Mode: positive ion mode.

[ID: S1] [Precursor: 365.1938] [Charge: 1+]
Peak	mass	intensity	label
1	107.0860	5	C8H11+
2	123.0807	8
3	277.1771	14	C15H26NaO3+
4	303.1937	5	C17H28NaO3+
5	305.1730	7	C16H26NaO4+
6	307.1521	7	C15H24NaO5+
7	319.1879	8	C17H28NaO4+
8	329.1747	5
9	347.1841	17	C18H28NaO5+
10	365.1936	100	precursor
//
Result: Best ion formula, uncertain: C18H30NaO6+. A better scan would help confirm this. Elutes at 7.4 min.

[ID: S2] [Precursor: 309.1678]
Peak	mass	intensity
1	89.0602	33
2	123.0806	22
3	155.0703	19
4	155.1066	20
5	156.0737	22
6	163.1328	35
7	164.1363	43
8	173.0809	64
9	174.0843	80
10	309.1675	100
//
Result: By mass alone: 163.1328 C8H19O3+, 155.1066 C9H15O2+, 155.0703 C8H11O3+, 89.0602 C4H9O2+. Elutes at 7.4 min.

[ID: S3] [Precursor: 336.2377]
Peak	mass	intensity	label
1	107.0859	38	C8H11+
2	123.0805	32
3	153.0909	46	C9H13O2+
4	163.1331	29	C8H19O3+
5	273.1483	44
6	283.1331	39
7	301.1433	55
8	318.1753	30
9	319.1538	100
10	319.1910	40
//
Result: Best ion formula, uncertain: C16H34NO6+. The call may need more than this one scan. Elutes at 7.4 min.

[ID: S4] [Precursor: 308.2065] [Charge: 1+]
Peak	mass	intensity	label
1	89.0602	33	C4H9O2+
2	101.0600	9	C5H9O2+
3	107.0706	15	C4H11O3+
4	111.0443	16	C6H7O2+
5	145.1222	21	C8H17O2+
6	155.0701	29	C8H11O3+
7	163.1327	55	C8H19O3+
8	173.0807	100
9	217.1068	10
10	255.1588	7	C14H23O4+
//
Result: Ion formula C14H30NO6+; adduct and structure open. Elutes at 7.5 min.

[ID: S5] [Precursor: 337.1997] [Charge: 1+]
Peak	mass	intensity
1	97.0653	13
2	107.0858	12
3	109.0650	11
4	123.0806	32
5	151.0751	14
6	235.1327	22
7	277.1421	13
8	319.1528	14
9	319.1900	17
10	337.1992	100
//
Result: Mass differences fit H2O to 319.1900. By mass alone: 109.0650 C7H9O+, 107.0858 C8H11+, 97.0653 C6H9O+. Elutes at 7.5 min.

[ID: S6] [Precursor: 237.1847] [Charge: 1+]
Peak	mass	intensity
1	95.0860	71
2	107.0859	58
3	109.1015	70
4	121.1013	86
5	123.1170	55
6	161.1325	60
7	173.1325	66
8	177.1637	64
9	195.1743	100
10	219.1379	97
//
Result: Mass differences fit C2H2O to 195.1743, C2H4O2 to 177.1637. By mass alone: 161.1325 C12H17+, 123.1170 C9H15+, 109.1015 C8H13+, 107.0859 C8H11+, 95.0860 C7H11+. Elutes at 7.7 min.

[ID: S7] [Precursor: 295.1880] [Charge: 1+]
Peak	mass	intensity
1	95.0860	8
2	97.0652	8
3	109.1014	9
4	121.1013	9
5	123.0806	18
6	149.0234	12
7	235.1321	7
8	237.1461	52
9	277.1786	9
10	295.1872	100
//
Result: Mass differences fit H2O to 277.1786. By mass alone: 109.1014 C8H13+, 97.0652 C6H9O+, 95.0860 C7H11+. Ranked ion formulas (unconfirmed): C15H28NaO4+, score 0.18. Elutes at 7.7 min.

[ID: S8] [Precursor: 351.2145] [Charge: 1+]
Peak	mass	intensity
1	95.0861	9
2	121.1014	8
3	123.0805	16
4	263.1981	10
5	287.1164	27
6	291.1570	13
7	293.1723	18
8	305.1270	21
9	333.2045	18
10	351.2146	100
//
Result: Mass differences fit H2O to 333.2045. By mass alone: 95.0861 C7H11+. Elutes at 7.7 min.

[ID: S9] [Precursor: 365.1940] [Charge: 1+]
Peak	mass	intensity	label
1	109.0649	6	C7H9O+
2	119.0856	6	C9H11+
3	123.0806	12
4	133.1012	7	C10H13+
5	305.1727	11	C16H26NaO4+
6	307.1522	7	C15H24NaO5+
7	309.0944	15
8	329.1733	6
9	347.1836	14	C18H28NaO5+
10	365.1932	100	precursor
//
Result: Best ion formula, uncertain: C18H30NaO6+. Elutes at 7.8 min.

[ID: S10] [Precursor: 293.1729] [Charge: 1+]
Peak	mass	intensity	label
1	95.0859	8	C7H11+
2	107.0858	9	C8H11+
3	109.0652	8	C7H9O+
4	109.1015	32	C8H13+
5	119.0857	8	C9H11+
6	121.1013	8
7	123.0805	16
8	127.1118	35	C8H15O+
9	275.1631	14	C15H24NaO3+
10	293.1722	100	precursor
//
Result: Best ion formula, uncertain: C15H26NaO4+. Another ion of the same compound would help confirm this. Elutes at 7.8 min.

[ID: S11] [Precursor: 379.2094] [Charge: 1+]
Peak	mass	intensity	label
1	95.0861	6	C7H11+
2	97.0651	5	C6H9O+
3	107.0855	5	C8H11+
4	109.0652	6	C7H9O+
5	109.1016	5	C8H13+
6	123.0804	8
7	291.1929	16	C16H28NaO3+
8	317.2082	6
9	361.1995	11	C19H30NaO5+
10	379.2094	100	precursor
//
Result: Best ion formula, uncertain: C19H32NaO6+. Elutes at 7.8 min.

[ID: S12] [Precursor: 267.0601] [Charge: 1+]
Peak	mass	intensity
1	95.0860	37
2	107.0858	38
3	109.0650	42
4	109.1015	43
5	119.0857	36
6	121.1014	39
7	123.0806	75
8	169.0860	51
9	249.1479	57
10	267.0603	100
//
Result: By mass alone: 109.0650 C7H9O+. Elutes at 7.9 min.

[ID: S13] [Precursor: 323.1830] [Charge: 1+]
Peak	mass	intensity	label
1	107.0859	4	C8H11+
2	109.0651	6	C7H9O+
3	119.0859	4	C9H11+
4	121.1013	4
5	123.0807	6
6	235.1669	17	C13H24NaO2+
7	261.1823	5	C15H26NaO2+
8	277.1795	5
9	305.1728	24	C16H26NaO4+
10	323.1828	100	precursor
//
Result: Best ion formula, uncertain: C16H28NaO5+. Elutes at 7.9 min.

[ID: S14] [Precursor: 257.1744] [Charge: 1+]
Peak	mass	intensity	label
1	95.0860	24	C7H11+
2	107.0859	18	C8H11+
3	119.0858	22	C9H11+
4	133.1012	19	C10H13+
5	175.1481	78	C13H19+
6	185.1325	34	C14H17+
7	193.1587	63	C13H21O+
8	203.1431	35	C14H19O+
9	221.1535	100	C14H21O2+
10	257.1746	51	precursor
//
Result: C14H25O4+; most likely C14H24O4 as [M+H]+. No structure assigned. Elutes at 8.0 min.

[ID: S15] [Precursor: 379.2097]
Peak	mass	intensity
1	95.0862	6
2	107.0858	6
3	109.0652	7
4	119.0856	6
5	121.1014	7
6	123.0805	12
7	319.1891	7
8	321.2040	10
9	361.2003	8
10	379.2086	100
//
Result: Mass differences fit H2O to 361.2003, C2H4O2 to 319.1891. By mass alone: 119.0856 C9H11+, 109.0652 C7H9O+, 107.0858 C8H11+, 95.0862 C7H11+. Ranked ion formulas (unconfirmed): C19H32NaO6+, score 0.22. Elutes at 8.3 min.

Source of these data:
Source given for the study: environmental samples
Mass spectrometer: Q Exactive
Preparation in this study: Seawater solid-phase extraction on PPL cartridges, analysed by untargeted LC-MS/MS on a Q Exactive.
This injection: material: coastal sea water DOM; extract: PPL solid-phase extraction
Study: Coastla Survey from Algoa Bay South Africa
